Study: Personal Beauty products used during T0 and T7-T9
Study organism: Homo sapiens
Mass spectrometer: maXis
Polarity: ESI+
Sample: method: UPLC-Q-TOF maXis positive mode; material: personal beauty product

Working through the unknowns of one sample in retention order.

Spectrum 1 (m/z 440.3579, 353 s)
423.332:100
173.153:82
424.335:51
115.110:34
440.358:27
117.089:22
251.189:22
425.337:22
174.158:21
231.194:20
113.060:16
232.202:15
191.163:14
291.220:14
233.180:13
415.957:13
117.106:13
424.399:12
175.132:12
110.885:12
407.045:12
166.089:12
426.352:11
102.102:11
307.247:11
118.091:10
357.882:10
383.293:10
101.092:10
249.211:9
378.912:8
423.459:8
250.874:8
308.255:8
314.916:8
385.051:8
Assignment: Ion formula probably C22H50NO7+. This ion alone may not settle the call.

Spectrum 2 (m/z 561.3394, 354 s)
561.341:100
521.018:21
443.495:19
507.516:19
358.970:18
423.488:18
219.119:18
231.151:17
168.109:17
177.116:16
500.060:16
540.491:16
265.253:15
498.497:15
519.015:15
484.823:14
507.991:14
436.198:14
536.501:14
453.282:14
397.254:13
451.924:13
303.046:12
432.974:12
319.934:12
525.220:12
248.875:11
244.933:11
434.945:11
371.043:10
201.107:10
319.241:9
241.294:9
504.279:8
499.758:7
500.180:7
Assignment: Ion formula probably C27H54KO9+. This ion alone may not settle the call. Some main peaks are unassigned, so the spectrum may be mixed.

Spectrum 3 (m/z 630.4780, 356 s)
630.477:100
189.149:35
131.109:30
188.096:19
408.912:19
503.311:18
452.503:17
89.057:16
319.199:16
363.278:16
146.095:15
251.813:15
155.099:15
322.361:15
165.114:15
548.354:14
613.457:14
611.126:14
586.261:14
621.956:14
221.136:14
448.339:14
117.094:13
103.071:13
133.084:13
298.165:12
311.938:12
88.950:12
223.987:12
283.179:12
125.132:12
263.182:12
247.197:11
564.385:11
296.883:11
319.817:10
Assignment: Ion formula probably C31H68NO11+. The call may need more than this one scan. Some main peaks are unassigned, so the spectrum may be mixed.

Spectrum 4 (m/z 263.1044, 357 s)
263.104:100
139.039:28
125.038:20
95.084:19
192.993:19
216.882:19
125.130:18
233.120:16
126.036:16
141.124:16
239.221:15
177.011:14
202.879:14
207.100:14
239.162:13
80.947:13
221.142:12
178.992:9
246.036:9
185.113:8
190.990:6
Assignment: Ion formula C16H16NaO2+; adduct and structure open. This ion alone may not settle the call. Some main peaks are unassigned, so the spectrum may be mixed.

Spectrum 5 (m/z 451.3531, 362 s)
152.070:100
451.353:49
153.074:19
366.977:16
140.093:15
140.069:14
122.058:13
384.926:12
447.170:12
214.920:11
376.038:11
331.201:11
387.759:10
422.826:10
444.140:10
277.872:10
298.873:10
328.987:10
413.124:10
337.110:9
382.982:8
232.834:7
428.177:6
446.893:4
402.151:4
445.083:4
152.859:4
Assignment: Ion formula probably C26H47N2O4+.

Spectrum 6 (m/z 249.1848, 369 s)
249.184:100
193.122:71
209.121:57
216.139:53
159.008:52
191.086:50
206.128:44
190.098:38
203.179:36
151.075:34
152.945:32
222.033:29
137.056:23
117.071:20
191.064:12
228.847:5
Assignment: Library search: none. No confident formula. Precursor loses CH2O2 to 203.179, C4H8 to 193.122.

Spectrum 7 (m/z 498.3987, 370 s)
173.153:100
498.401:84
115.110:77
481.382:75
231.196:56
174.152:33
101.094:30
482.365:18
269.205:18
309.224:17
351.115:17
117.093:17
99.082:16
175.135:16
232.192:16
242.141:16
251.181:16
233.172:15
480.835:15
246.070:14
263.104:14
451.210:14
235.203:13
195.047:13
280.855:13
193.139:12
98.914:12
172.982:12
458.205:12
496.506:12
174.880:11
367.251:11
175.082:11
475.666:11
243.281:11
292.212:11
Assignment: Ion formula C25H56NO8+; adduct and structure open. This scan alone may not settle the call.

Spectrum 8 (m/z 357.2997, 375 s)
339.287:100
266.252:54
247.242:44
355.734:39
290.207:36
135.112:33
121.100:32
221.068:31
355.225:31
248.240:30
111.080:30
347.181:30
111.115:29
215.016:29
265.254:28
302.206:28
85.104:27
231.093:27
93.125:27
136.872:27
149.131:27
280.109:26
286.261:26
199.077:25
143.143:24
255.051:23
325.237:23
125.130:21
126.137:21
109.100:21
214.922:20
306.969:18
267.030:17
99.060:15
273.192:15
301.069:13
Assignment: Ion formula C21H41O4+; adduct and structure open. Some main peaks are unassigned, so the spectrum may be mixed.
